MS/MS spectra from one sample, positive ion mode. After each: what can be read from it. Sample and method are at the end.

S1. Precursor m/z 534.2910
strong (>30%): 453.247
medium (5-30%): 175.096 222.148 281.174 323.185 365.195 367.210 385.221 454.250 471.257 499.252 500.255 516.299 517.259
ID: Best ion formula, uncertain: C25H44NO11+. It comes off at 5.4 min.
Peaks: 499.252 C25H39O10+; 471.257 C24H39O9+; 453.247 C24H37O8+; 385.221 C20H33O7+; 367.210 C20H31O6+; 323.185 C18H27O5+; 281.174 C16H25O4+; 222.148 C13H20NO2+; 175.096 C8H15O4+

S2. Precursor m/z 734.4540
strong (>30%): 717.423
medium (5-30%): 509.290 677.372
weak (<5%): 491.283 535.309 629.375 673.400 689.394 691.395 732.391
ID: C33H68NO16+; most likely C33H64O16 as [M+NH4]+. No structure assigned. A better scan would help confirm this. It comes off at 5.4 min.
Peaks: 717.423 C33H65O16+; 629.375 C29H57O14+

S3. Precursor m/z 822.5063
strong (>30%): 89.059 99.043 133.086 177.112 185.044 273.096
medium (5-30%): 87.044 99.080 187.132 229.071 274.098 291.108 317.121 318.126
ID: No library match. No formula scored well. By mass alone: 89.059 C4H9O2+, 87.044 C4H7O2+. Commonly read as 89.059 (polyethylene glycol unit), though other structures fit. It comes off at 5.5 min.

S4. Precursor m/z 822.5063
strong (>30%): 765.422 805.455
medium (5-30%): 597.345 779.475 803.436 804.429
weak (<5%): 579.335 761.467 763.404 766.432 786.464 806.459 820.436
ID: Composition C37H76NO18+; not identified further. A better scan would help confirm this. Some main peaks are unassigned, so the spectrum may be mixed. It comes off at 5.5 min.

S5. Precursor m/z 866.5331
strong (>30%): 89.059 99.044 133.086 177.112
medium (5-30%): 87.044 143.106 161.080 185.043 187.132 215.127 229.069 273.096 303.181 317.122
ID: C39H80NO19+; most likely C39H76O19 as [M+NH4]+. No structure assigned. A better scan would help confirm this. It comes off at 5.5 min.
Peaks: 317.122 C14H21O8+; 303.181 C15H27O6+; 273.096 C12H17O7+; 229.069 C10H13O6+; 215.127 C11H19O4+; 187.132 C10H19O3+; 185.043 C8H9O5+; 177.112 C8H17O4+; 161.080 C7H13O4+; 143.106 C8H15O2+; 99.044 C5H7O2+; 89.059 C4H9O2+; 87.044 C4H7O2+

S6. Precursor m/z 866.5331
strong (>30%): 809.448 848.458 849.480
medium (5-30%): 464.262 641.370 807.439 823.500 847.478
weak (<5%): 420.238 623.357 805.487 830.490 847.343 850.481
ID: Best ion formula, uncertain: C39H80NO19+. A better scan would help confirm this. Some main peaks are unassigned, so the spectrum may be mixed. It comes off at 5.5 min.

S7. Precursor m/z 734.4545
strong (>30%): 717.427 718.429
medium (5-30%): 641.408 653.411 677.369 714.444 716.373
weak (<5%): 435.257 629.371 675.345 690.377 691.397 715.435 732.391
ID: C33H68NO16+; most likely C33H64O16 as [M+NH4]+. No structure assigned. A better scan would help confirm this. It comes off at 5.6 min.
Peaks: 717.427 C33H65O16+; 653.411 C32H61O13+; 641.408 C31H61O13+; 629.371 C29H57O14+

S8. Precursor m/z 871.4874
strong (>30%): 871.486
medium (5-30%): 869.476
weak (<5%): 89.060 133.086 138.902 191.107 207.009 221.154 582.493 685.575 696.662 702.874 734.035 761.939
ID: Best ion formula, uncertain: C39H76NaO19+. Another ion of the same compound would help confirm this. It comes off at 5.7 min.

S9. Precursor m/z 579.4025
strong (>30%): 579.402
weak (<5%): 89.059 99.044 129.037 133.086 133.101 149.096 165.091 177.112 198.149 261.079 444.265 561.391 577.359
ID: Probably LPG O-24:2, C30H59O8P, as [M+H]+. It comes off at 5.7 min.
Peaks: 579.402 C30H60O8P+ precursor; 561.391 C30H58O7P+; 165.091 C10H13O2+; 149.096 C10H13O+; 99.044 C5H7O2+

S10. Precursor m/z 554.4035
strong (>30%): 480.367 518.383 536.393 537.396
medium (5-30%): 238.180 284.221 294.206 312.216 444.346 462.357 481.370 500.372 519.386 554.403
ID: C31H56NO7+; most likely C31H55NO7 as [M+H]+. No structure assigned. It comes off at 5.7 min.
Peaks: 554.403 C31H56NO7+ precursor; 536.393 C31H54NO6+; 518.383 C31H52NO5+; 500.372 C31H50NO4+; 480.367 C28H50NO5+; 462.357 C28H48NO4+; 444.346 C28H46NO3+; 312.216 C17H30NO4+; 294.206 C17H28NO3+; 284.221 C16H30NO3+; 238.180 C14H24NO2+

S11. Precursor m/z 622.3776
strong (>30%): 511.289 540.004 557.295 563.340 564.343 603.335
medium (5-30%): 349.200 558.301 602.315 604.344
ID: Best ion formula, uncertain: C30H56NO12+. A better scan would help confirm this. It comes off at 5.9 min.

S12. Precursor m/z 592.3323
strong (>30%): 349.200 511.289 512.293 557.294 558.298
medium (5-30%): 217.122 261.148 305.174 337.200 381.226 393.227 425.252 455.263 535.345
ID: C28H50NO12+; most likely C28H46O12 as [M+NH4]+. No structure assigned. A better scan would help confirm this. It comes off at 5.9 min.
Peaks: 557.294 C28H45O11+; 511.289 C27H43O9+; 455.263 C24H39O8+; 425.252 C23H37O7+; 381.226 C21H33O6+; 337.200 C19H29O5+; 305.174 C18H25O4+; 261.148 C16H21O3+; 217.122 C14H17O2+

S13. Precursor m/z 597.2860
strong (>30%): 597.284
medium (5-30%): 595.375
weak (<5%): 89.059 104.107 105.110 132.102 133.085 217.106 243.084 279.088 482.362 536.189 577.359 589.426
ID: Composition C28H46NaO12+; not identified further. Another ion of the same compound would help confirm this. It comes off at 5.9 min.

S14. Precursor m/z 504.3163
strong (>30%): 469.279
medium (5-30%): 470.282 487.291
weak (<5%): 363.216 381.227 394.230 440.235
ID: C25H46NO9+; most likely C25H42O9 as [M+NH4]+. No structure assigned. It comes off at 6.0 min.
Peaks: 487.291 C25H43O9+; 469.279 C25H41O8+

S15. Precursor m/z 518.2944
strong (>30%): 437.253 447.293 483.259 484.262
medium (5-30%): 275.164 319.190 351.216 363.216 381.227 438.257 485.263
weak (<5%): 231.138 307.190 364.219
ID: C25H44NO10+; most likely C25H40O10 as [M+NH4]+. No structure assigned. A better scan would help confirm this. It comes off at 6.1 min.
Peaks: 483.259 C25H39O9+; 447.293 C23H43O8+; 437.253 C24H37O7+; 381.227 C21H33O6+; 351.216 C20H31O5+; 307.190 C18H27O4+; 275.164 C17H23O3+; 231.138 C15H19O2+

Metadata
Species: Ostreopsis
Instrument: LTQ Orbitrap Elite
Study design: Non-targeted LC-MS/MS of the exometabolome of an Ostreopsis dinoflagellate culture. Supernatant was extracted on PPL cartridges at pH 2 and pH 8 and compared with blanks and a palytoxin standard.
Method: HCD 25 fragmentation
Material: culture supernatant
Extract: PPL solid phase extraction at pH 8
Study: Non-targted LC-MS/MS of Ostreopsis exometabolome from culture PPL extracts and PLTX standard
Keywords: Ostreopsis, DOM, exometabolome
Accession: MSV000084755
